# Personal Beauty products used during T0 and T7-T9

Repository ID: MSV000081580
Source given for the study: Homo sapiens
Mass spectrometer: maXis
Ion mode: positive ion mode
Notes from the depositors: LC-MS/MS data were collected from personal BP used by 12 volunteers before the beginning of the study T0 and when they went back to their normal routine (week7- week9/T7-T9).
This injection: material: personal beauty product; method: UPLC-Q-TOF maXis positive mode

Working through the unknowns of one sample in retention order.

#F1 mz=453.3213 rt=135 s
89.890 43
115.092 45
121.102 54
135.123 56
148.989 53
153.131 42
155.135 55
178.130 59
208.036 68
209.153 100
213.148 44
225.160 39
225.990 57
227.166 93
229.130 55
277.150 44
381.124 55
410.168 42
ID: Tentative composition C26H45O6+. Much of the strong signal is not assigned to this ion.

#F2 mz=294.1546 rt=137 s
95.057 10
111.009 10 C5H3O3+
115.038 21 C5H7O3+
119.089 12
128.105 9
135.111 11
143.882 9
157.007 10
157.049 100 C7H9O4+
158.052 10
203.091 67 C9H15O5+
204.099 11
231.085 10 C10H15O6+
266.145 10
272.185 9
277.127 21 C12H21O7+
278.133 27
282.240 10
ID: [M+NH4]+ of C12H20O7; best candidate, uncertain: Triethyl citrate, CCOC(=O)CC(O)(CC(=O)OCC)C(=O)OCC.
Ranked candidates for C12H20O7 [M+NH4]+: 0.56 Triethyl citrate, CCOC(=O)CC(O)(CC(=O)OCC)C(=O)OCC; 0.44 not listed

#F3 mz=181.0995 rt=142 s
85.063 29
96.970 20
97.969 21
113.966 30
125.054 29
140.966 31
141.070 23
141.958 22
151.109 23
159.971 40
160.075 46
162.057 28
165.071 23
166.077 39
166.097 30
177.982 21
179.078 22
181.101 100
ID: Tentative composition C14H13+. This scan alone may not settle the call. Much of the strong signal is not assigned to this ion.

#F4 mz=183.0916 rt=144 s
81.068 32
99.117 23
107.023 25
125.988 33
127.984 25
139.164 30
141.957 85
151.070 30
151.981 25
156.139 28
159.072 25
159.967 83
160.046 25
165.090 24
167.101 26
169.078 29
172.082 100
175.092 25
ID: No confident match or formula.

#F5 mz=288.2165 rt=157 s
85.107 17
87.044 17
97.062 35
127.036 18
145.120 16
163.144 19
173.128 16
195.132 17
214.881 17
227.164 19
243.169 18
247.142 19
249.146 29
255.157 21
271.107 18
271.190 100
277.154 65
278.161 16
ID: Likely formula C15H26O4 ([M+NH4]+, ion C15H30NO4+). Much of the strong signal is not assigned to this ion.

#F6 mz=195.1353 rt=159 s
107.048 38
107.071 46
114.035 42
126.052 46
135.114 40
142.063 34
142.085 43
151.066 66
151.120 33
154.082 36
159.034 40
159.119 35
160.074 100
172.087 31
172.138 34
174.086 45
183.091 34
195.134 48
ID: Neutral losses: C2H4O2 to 135.114.

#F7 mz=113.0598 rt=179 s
79.939 1
85.066 2
95.049 60 C6H7O+
96.051 8
113.060 100 precursor
ID: Tentative composition C6H9O2+.

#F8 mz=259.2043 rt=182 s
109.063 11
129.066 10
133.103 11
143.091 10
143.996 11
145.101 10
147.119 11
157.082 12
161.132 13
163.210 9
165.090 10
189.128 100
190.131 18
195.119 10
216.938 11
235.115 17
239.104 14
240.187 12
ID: Small ions: 161.132 C12H17+.

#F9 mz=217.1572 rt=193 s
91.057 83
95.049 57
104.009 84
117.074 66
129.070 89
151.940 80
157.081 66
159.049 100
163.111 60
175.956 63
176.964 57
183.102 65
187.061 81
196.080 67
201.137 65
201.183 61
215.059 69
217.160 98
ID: Tentative composition C15H21O+. This scan alone may not settle the call. Much of the strong signal is not assigned to this ion.

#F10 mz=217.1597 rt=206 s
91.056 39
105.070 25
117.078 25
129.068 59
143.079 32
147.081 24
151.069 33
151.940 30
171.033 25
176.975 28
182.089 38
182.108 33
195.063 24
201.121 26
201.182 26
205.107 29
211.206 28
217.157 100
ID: Tentative composition C15H21O+. This scan alone may not settle the call. Much of the strong signal is not assigned to this ion.

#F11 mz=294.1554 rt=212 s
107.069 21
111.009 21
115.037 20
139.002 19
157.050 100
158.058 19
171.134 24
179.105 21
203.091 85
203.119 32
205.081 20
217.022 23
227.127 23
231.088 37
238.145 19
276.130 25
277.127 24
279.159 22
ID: Tentatively Triethyl citrate, CCOC(=O)CC(O)(CC(=O)OCC)C(=O)OCC or a related isomer (C12H20O7, [M+NH4]+).

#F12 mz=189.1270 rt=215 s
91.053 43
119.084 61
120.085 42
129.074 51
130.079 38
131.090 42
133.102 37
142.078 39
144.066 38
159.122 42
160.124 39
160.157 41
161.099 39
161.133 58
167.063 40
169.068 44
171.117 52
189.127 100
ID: Ion formula C13H17O+; adduct and structure open. Much of the strong signal is not assigned to this ion.

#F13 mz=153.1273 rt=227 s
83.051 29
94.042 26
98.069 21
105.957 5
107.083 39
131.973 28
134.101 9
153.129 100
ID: Tentative composition C10H17O+. May be an in-source fragment.

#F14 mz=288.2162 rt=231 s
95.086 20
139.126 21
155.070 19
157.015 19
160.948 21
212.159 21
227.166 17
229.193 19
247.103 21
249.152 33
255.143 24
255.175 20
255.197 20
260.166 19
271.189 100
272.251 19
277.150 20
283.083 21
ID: Tentative composition C15H30NO4+. Much of the strong signal is not assigned to this ion.

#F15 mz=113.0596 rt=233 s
94.884 24
95.048 100 C6H7O+
110.026 18
113.061 95 precursor
ID: Likely formula C6H8O2 ([M+H]+, ion C6H9O2+).
Ranked candidates for C6H8O2 [M+H]+: 0.25 Parasorbic acid, CC1CC=CC(=O)O1; 0.04 1,2-Dihydrocatechol, OC1C=CC=CC1O; 0.71 not listed

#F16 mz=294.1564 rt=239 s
82.025 15
123.848 14
129.020 31
157.050 100 C7H9O4+
158.045 13 C6H8NO4+
161.076 14
163.060 18 C6H11O5+
176.975 13
181.085 18 C10H13O3+
185.049 25
203.094 38
231.082 30
232.083 16 C9H14NO6+
235.057 13
272.996 15
277.124 30
278.134 23
292.196 16
ID: Tentative composition C12H24NO7+. This ion alone may not settle the call.

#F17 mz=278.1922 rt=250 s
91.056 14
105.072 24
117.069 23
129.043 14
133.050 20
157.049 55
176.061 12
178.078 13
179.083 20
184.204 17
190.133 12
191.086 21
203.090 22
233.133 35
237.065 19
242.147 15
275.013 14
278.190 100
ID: Tentative composition C20H24N+. Much of the strong signal is not assigned to this ion.

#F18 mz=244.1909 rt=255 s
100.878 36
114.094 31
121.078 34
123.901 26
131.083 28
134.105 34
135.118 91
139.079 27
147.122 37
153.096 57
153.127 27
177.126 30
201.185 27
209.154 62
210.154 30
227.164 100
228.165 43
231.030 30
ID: Ion formula C13H26NO3+; adduct and structure open. Much of the strong signal is not assigned to this ion.

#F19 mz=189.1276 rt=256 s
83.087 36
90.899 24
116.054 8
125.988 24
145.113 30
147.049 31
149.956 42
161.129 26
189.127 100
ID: Tentative composition C13H17O+. This ion alone may not settle the call. Much of the strong signal is not assigned to this ion.

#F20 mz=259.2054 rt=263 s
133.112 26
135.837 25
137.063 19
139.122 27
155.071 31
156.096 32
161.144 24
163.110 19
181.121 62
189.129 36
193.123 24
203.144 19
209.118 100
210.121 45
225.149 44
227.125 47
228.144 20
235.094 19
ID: Tentative composition C18H27O+. This scan alone may not settle the call. Much of the strong signal is not assigned to this ion.

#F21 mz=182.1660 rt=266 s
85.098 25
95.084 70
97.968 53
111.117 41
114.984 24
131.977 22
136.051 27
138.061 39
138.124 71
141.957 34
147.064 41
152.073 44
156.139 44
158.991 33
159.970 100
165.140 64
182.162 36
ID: Neutral losses: NH3 to 165.140. Small ions: 165.140 C10H17N2+, 111.117 C8H15+.

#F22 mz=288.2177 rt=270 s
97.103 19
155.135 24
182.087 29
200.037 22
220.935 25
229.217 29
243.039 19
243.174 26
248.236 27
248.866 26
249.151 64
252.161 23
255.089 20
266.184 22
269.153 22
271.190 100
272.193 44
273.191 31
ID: Tentative composition C15H30NO4+. Much of the strong signal is not assigned to this ion.

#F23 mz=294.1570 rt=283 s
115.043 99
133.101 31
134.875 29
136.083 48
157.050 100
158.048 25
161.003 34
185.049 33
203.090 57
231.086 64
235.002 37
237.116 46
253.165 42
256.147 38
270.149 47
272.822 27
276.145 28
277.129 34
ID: Neutral losses: NH3 to 277.129, H2O to 276.145. Small ions: 133.101 C10H13+.

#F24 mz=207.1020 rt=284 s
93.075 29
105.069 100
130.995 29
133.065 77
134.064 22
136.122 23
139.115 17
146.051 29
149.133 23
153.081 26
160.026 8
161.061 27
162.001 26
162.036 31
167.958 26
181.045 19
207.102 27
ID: Likely formula C12H14O3 ([M+H]+, ion C12H15O3+). Much of the strong signal is not assigned to this ion.

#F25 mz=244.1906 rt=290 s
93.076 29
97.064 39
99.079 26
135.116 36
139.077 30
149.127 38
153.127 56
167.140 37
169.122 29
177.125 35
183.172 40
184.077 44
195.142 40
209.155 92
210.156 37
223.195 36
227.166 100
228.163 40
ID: Neutral losses: C3H9NO2 to 153.127. Tentative formulas, best first: C13H26NO3+, score 0.73. The first would be C13H25NO3 as [M+H]+. Assuming C13H26NO3+: assigned ions: 227.166 C13H23O3+, 209.155 C13H21O2+, 169.122 C10H17O2+, 153.127 C10H17O+, 135.116 C10H15+, 99.079 C6H11O+, 97.064 C6H9O+.
